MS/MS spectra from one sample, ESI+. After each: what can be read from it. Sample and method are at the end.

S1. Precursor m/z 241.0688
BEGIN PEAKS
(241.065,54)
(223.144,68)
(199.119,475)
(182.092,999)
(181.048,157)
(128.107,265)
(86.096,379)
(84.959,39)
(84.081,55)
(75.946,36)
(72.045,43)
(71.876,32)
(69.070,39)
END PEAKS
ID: Mass differences fit C2H4O2 to 181.048. No formula scored well. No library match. It comes off at 0.6 min.

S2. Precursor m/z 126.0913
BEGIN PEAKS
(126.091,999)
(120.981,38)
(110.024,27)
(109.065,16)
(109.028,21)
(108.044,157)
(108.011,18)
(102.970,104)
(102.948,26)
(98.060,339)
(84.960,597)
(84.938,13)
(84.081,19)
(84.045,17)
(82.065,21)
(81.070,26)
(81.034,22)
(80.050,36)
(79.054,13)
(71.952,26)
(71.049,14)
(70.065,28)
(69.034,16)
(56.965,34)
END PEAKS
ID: Tentative composition C7H12NO+. It comes off at 0.7 min.

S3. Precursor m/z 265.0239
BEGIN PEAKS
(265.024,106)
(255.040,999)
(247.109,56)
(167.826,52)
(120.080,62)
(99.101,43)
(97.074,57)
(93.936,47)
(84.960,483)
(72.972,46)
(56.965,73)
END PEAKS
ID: Mass differences fit C6H12O6 to 84.960. No formula scored well. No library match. It comes off at 0.9 min.

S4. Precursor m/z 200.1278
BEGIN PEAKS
(200.128,999) "C10H18NO3+ (precursor)"
(194.992,61)
(194.944,76)
(182.118,450) "C10H16NO2+"
(177.957,74)
(176.981,433)
(174.846,49)
(155.975,90)
(124.076,692) "C7H10NO+"
(100.076,71) "C5H10NO+"
(98.096,288) "C6H12N+"
(85.029,100) "C4H5O2+"
(74.097,447) "C4H12N+"
END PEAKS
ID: C10H18NO3+; most likely C10H17NO3 as [M+H]+. No structure assigned. It comes off at 0.9 min.

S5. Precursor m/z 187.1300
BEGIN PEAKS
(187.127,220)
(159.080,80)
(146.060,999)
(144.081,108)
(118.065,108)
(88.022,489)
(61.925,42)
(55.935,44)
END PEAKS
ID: No formula scored well. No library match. It comes off at 1.1 min.

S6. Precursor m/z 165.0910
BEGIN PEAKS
(165.091,999) "C10H13O2+ (precursor)"
(155.852,86)
(147.080,402) "C10H11O+"
(147.044,142)
(142.967,829)
(141.978,513)
(137.096,553) "C9H13O+"
(137.059,441) "C8H9O2+"
(123.080,465) "C8H11O+"
(123.044,157) "C7H7O2+"
(121.101,100) "C9H13+"
(119.086,426) "C9H11+"
(119.049,121) "C8H7O+"
(109.101,142) "C8H13+"
(109.065,113) "C7H9O+"
(108.044,92)
(95.086,171) "C7H11+"
(95.049,175) "C6H7O+"
(93.070,142) "C7H9+"
(91.054,179) "C7H7+"
(81.070,113) "C6H9+"
(79.054,114) "C6H7+"
(67.055,105) "C5H7+"
END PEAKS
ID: Ion formula C10H13O2+; adduct and structure open. It comes off at 1.4 min.

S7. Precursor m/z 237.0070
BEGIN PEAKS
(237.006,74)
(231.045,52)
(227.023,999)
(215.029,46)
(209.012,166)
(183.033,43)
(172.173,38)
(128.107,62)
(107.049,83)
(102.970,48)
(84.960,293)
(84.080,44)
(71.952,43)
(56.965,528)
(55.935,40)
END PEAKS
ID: Likely calcium adduct ion: CaC9H9O5+. It comes off at 1.5 min.

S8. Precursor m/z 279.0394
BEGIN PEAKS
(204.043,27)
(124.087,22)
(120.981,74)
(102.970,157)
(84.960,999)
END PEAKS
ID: Likely inorganic or metal-containing ion. It comes off at 1.9 min.

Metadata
Sample origin: Homo sapiens
Instrument: Q Exactive
Sample metadata: time: waking; material: saliva; extract: 80% methanol
Title: SEED - Saliva Dataset
Repository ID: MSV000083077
